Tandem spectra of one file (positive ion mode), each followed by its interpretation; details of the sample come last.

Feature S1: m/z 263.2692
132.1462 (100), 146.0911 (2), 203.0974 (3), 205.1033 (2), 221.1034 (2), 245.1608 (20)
Ion formula probably C14H35N2O2+. This scan alone may not settle the call. Much of the strong signal is not assigned to this ion. Elutes at 12.1 min.

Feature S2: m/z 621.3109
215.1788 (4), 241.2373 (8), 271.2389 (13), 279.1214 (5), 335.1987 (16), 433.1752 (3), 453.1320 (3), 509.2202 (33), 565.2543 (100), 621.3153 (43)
Composition C33H51O7P2+; not identified further. This scan alone may not settle the call. Much of the strong signal is not assigned to this ion. Elutes at 12.2 min.

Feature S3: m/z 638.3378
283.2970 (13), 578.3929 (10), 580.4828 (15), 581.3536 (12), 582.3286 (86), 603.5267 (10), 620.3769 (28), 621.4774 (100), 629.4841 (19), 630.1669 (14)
Ion formula probably C33H54NO7P2+. Another ion of the same compound would help confirm this. Elutes at 12.3 min.

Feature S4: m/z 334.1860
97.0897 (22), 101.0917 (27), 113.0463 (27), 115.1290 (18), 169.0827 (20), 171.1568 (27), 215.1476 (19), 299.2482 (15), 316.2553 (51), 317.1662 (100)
Composition C15H28NO7+; not identified further. This scan alone may not settle the call. Elutes at 12.5 min.

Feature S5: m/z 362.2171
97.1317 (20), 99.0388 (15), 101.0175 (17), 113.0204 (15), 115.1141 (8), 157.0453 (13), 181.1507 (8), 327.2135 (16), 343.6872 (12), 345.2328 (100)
Composition C17H32NO7+; not identified further. This scan alone may not settle the call. Elutes at 12.5 min.

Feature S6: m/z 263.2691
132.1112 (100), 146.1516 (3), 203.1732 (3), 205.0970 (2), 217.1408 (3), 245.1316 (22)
Ion formula probably C14H35N2O2+. This scan alone may not settle the call. Much of the strong signal is not assigned to this ion. Elutes at 12.8 min.

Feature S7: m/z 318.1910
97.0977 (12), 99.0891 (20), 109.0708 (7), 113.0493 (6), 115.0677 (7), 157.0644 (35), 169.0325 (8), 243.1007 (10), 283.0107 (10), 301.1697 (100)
Composition C15H28NO6+; not identified further. This scan alone may not settle the call. Much of the strong signal is not assigned to this ion. Elutes at 12.9 min.

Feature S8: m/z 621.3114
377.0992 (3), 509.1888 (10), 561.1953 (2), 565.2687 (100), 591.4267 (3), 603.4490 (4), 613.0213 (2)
Ion formula probably C33H51O7P2+. This scan alone may not settle the call. Elutes at 13.1 min.

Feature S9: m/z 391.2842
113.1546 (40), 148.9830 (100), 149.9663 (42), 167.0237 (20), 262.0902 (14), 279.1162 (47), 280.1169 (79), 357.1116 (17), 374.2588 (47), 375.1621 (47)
Ion formula probably C24H39O4+. This scan alone may not settle the call. Much of the strong signal is not assigned to this ion. Elutes at 13.3 min.

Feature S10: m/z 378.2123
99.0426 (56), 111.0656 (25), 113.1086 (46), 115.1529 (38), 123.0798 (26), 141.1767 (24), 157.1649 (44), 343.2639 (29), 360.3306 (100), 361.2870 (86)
Ion formula probably C17H32NO8+. This scan alone may not settle the call. Elutes at 13.3 min.

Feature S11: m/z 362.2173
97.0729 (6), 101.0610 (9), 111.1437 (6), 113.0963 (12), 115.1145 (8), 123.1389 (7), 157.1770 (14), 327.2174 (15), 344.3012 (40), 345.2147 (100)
Composition C17H32NO7+; not identified further. This scan alone may not settle the call. Estimated probability 0.95. Elutes at 13.4 min.
Peaks:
- m/z 113.0963 C7H13O+

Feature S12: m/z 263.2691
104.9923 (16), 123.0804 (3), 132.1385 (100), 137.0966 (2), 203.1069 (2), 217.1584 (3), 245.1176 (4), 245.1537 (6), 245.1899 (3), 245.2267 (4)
Ion formula probably C14H35N2O2+. Estimated probability 0.74. Elutes at 13.4 min.
Peaks:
- m/z 132.1385 C7H18NO+

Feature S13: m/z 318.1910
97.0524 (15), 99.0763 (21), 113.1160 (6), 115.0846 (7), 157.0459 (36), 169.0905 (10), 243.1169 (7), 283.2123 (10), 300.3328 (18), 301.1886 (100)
Composition C15H28NO6+; not identified further. This scan alone may not settle the call. Estimated probability 0.97. Elutes at 13.7 min.

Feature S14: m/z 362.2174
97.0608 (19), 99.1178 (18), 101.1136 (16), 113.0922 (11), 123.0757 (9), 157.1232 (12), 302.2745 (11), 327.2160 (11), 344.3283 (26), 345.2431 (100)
Composition C17H32NO7+; not identified further. This scan alone may not settle the call. Elutes at 14.1 min.

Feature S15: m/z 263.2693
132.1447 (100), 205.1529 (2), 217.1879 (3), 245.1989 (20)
Ion formula probably C14H35N2O2+. This scan alone may not settle the call. Much of the strong signal is not assigned to this ion. Elutes at 14.2 min.

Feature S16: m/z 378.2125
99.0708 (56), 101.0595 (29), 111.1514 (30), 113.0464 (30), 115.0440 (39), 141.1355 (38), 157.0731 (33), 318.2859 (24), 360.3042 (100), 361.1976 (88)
Low-mass fragments fit 101.0595 C5H9O2+. Formula: undetermined. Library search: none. Elutes at 14.2 min.

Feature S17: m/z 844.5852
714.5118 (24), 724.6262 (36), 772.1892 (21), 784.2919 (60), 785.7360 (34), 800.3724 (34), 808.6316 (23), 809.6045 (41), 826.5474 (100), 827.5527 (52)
Ion formula probably C49H83NO8P+. This scan alone may not settle the call. Elutes at 14.5 min.

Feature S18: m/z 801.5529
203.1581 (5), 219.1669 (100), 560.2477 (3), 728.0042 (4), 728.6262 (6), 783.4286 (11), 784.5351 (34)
Ion formula probably C48H73N4O6+. This scan alone may not settle the call. Much of the strong signal is not assigned to this ion. Elutes at 14.6 min.

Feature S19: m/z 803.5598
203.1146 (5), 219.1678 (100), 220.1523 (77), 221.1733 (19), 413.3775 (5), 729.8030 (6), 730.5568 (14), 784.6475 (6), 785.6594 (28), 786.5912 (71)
Ion formula probably C48H73N4O6+. What was isolated is the M+2 isotope of that ion. Elutes at 14.7 min.

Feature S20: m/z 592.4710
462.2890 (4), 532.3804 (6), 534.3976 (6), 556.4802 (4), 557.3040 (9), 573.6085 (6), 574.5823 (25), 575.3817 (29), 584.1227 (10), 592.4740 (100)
Composition C32H67NO6P+; not identified further. This scan alone may not settle the call. Elutes at 14.7 min.

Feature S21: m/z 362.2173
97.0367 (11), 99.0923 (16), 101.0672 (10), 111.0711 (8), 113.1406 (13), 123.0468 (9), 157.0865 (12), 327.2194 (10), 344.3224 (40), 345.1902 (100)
Ion C17H32NO7+, likely [M+NH4]+ of C17H28O7; structure open. This scan alone may not settle the call. Estimated probability 0.75. Elutes at 14.7 min.
Peaks:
- m/z 345.1902 C17H29O7+ (loss of NH3)
- m/z 157.0865 C8H13O3+

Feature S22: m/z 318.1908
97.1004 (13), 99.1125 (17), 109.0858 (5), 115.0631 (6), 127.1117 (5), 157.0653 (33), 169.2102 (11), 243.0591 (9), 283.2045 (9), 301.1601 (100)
Composition C15H28NO6+; not identified further. This scan alone may not settle the call. Elutes at 14.8 min.

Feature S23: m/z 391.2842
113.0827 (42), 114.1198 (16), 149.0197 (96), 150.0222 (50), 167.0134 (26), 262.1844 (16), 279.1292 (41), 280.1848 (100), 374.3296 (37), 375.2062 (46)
Ion C24H39O4+, likely [M+H]+ of C24H38O4; structure open. Much of the strong signal is not assigned to this ion. Elutes at 14.9 min.

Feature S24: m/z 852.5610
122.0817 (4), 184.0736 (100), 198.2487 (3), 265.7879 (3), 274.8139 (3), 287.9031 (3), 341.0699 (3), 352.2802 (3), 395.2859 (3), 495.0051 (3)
Ion formula probably C43H83NO13P+. Likely class: Glycerophospholipids. Another ion of the same compound would help confirm this. Estimated probability 0.84. Elutes at 15.1 min.
Peaks:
- m/z 184.0736 C5H15NO4P+

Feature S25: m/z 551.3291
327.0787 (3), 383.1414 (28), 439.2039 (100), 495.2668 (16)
[M+H]+ of C34H47O4P; best candidate, uncertain: bis(2,4-ditert-butylphenyl) phenyl phosphate, CC(C)(C)c1ccc(OP(=O)(Oc2ccccc2)Oc2ccc(C(C)(C)C)cc2C(C)(C)C)c(C(C)(C)C)c1. Likely class: Organic phosphoric acids and derivatives. Estimated probability 0.55. Elutes at 15.2 min.
Structure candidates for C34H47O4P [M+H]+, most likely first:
- bis(2,4-ditert-butylphenyl) phenyl phosphate, CC(C)(C)c1ccc(OP(=O)(Oc2ccccc2)Oc2ccc(C(C)(C)C)cc2C(C)(C)C)c(C(C)(C)C)c1 0.55
- something else 0.45
Peaks:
- m/z 495.2668 C30H40O4P+ (loss of C4H8)
- m/z 439.2039 C26H32O4P+
- m/z 383.1414 C22H24O4P+

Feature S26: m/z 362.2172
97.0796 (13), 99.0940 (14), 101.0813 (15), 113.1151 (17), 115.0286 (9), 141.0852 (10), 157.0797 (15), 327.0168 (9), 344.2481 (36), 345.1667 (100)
Composition C17H32NO7+; not identified further. This scan alone may not settle the call. Elutes at 15.5 min.

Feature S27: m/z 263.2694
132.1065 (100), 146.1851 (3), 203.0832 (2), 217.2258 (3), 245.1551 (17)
Ion formula probably C14H35N2O2+. This scan alone may not settle the call. Much of the strong signal is not assigned to this ion. Elutes at 15.7 min.

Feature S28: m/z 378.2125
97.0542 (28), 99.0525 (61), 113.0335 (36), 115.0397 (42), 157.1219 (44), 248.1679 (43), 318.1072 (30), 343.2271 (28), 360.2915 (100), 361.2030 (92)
Low-mass fragments fit 115.0397 C5H7O3+. Formula: undetermined. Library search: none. Elutes at 15.7 min.

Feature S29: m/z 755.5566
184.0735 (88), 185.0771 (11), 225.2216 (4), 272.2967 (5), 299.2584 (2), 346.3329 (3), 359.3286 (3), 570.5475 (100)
Candidate ion formulas, none certain: C45H75N2O7+ (90% of fragment height). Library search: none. Elutes at 15.8 min.

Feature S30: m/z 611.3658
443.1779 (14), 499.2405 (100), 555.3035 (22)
Ion formula probably C40H52O3P+. Likely class: Benzene and substituted derivatives. Estimated probability 0.66. Elutes at 15.9 min.
Structure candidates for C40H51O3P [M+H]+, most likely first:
- CC(C)(C)c1ccc(OP(Oc2ccc(-c3ccccc3)cc2)Oc2ccc(C(C)(C)C)cc2C(C)(C)C)c(C(C)(C)C)c1 (in silico) 0.10
- something else 0.90
Peaks:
- m/z 555.3035 C36H44O3P+ (loss of C4H8)
- m/z 499.2405 C32H36O3P+
- m/z 443.1779 C28H28O3P+

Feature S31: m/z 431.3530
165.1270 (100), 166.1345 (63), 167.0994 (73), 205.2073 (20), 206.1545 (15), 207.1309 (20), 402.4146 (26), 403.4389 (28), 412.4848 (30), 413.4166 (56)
Ion formula probably C28H47O3+. This scan alone may not settle the call. Elutes at 15.9 min.

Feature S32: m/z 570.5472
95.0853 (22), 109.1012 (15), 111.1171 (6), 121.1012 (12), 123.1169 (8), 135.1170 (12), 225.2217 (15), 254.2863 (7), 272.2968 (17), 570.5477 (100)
Low-mass fragments fit 135.1170 C10H15+, 123.1169 C9H15+, 121.1012 C9H13+, 111.1171 C8H15+, 109.1012 C8H13+, 95.0853 C7H11+. Formula: undetermined. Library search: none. Elutes at 16.0 min.

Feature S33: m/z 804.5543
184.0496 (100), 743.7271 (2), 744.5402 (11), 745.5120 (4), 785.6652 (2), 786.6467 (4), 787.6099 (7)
Ion formula probably C46H79NO8P+. This scan alone may not settle the call. Estimated probability 0.79. Elutes at 16.0 min.

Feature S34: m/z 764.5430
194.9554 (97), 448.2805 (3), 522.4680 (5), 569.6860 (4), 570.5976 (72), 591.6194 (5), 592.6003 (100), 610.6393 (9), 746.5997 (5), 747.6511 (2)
Ion formula probably C40H79NO10P+. This scan alone may not settle the call. Elutes at 16.0 min.

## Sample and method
MS platform: LTQ Velos ETD
Run type: pooled QC
Method: LC-MS/MS lipidomics positive mode
Study: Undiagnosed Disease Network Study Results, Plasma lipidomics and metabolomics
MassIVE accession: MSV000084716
